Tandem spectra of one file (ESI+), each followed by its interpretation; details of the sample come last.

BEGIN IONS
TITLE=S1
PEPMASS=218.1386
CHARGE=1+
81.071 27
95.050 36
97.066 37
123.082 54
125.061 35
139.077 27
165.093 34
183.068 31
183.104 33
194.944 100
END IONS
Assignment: The ion is C10H20NO4+. A better scan would help confirm this. Observed at 1.3 min.

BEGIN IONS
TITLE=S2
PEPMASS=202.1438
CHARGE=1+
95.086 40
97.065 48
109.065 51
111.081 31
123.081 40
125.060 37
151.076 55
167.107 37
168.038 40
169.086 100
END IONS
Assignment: The ion is C10H20NO3+. Observed at 1.3 min.

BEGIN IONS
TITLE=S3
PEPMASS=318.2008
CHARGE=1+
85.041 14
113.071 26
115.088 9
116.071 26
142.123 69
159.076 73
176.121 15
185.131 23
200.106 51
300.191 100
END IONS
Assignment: Candidate ion formulas, none certain: C14H28N3O5+ (49% of fragment height). The first would be C14H27N3O5 as [M+H]+. Under C14H28N3O5+: fragment formulas: 300.191 C14H26N3O4+, 159.076 C6H11N2O3+, 142.123 C8H16NO+, 116.071 C5H10NO2+, 113.071 C5H9N2O+. Neutral losses: H2O to 300.191. Observed at 1.3 min.

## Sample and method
Study organism: Bike
Instrument: Q Exactive
Preparation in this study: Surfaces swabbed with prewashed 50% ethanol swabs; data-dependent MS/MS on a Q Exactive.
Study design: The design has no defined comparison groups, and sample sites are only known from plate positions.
Sample: extract: 50% ethanol swab; setting: bike and helmet surfaces; material: swab of bike, helmet or lock surface
Title: Wide MS Course Human Habitat Group 1
